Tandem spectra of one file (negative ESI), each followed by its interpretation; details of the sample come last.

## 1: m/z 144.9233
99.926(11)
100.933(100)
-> Likely inorganic or metal-containing ion. Observed at 783 s. CE 35.

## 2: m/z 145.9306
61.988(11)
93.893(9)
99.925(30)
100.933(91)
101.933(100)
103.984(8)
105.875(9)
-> Likely inorganic or metal-containing ion. Observed at 783 s. CE 35.

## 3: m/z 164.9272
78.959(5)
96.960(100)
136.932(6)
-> Likely inorganic or metal-containing ion. The spectrum may be mixed. Observed at 784 s. CE 35.

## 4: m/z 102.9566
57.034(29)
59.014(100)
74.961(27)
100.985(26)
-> Likely inorganic or metal-containing ion. A better scan would help confirm this. The spectrum may be mixed. Observed at 784 s. CE 35.

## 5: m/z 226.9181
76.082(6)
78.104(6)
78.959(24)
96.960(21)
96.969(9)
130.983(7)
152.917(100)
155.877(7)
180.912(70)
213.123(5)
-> Likely inorganic or metal-containing ion. Observed at 784 s. CE 35.

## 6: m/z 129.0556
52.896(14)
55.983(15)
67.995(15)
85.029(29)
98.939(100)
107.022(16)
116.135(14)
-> Ion formula probably C6H9O3-. A better scan would help confirm this. Much of the strong signal is not assigned to this ion. Observed at 784 s. CE 35.

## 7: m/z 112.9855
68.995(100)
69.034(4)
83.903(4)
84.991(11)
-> Likely Trifluoroacetic acid, O=C(O)C(F)(F)F (C2HF3O2, [M-H]-). Observed at 785 s. CE 35.
Peak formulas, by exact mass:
  84.991 = CF3O- (loss of CO)
  68.995 = CF3- (loss of CO2)
Structure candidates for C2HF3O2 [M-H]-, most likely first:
  Trifluoroacetic acid, O=C(O)C(F)(F)F (0.81)
  something else (0.19)

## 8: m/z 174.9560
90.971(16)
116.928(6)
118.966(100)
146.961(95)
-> Probably not a sample metabolite as such: calcium adduct ion, CaC3H3O6-. Observed at 785 s. CE 35.

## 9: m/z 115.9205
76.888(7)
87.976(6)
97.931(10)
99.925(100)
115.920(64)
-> Likely inorganic or metal-containing ion. Observed at 785 s. CE 35.

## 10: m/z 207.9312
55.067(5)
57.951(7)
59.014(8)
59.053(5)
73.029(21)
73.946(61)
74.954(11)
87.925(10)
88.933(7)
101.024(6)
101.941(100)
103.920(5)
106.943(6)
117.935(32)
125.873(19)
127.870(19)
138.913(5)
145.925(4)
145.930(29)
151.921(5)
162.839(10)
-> Likely inorganic or metal-containing ion. Observed at 785 s. CE 35.

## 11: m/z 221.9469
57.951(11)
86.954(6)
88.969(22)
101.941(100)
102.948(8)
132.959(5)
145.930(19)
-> Likely inorganic or metal-containing ion. Observed at 785 s. CE 35.

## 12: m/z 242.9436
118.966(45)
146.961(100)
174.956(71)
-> Likely inorganic or metal-containing ion. A better scan would help confirm this. Observed at 785 s. CE 35.

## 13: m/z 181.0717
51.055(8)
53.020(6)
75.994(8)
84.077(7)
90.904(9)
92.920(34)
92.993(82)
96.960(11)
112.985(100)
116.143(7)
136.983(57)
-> Ion formula probably C6H13O6-. Much of the strong signal is not assigned to this ion. Observed at 785 s. CE 35.

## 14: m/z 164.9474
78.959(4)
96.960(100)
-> Likely inorganic or metal-containing ion. Observed at 786 s. CE 35.

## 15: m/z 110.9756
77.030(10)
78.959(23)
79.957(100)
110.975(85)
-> Likely Methyl bisulfate, COS(=O)(=O)O (CH4O4S, [M-H]-). A better scan would help confirm this. The spectrum may be mixed. Observed at 786 s. CE 35.
Structure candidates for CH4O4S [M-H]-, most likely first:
  Methyl bisulfate, COS(=O)(=O)O (0.76)
  something else (0.24)

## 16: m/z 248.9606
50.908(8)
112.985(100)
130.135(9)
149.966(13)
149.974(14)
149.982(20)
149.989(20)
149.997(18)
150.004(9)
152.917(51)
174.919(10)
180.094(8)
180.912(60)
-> Likely inorganic or metal-containing ion. Observed at 786 s. CE 35.

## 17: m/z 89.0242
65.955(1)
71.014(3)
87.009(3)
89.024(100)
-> Ion formula probably C3H5O3-. Observed at 786 s. CE 35.

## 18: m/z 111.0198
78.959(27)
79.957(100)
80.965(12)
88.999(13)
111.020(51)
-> Likely inorganic or metal-containing ion. Observed at 786 s. CE 35.

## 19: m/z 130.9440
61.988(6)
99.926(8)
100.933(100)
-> Likely inorganic or metal-containing ion. Observed at 787 s. CE 35.

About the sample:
Source: Homo sapiens
MS platform: Thermo Fusion Tribrid Orbitrap
Study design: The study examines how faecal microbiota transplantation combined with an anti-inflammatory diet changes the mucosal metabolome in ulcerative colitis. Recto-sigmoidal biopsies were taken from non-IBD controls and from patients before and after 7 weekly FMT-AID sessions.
Run details: material: colon biopsy; clinical group: non-IBD control; treatment: none (non-IBD control); chromatography: Reversed phase; ACQUITY UPLC CSH C18 (100 x 1 mm, 1.7 um); sample source: Biopsy
Dataset: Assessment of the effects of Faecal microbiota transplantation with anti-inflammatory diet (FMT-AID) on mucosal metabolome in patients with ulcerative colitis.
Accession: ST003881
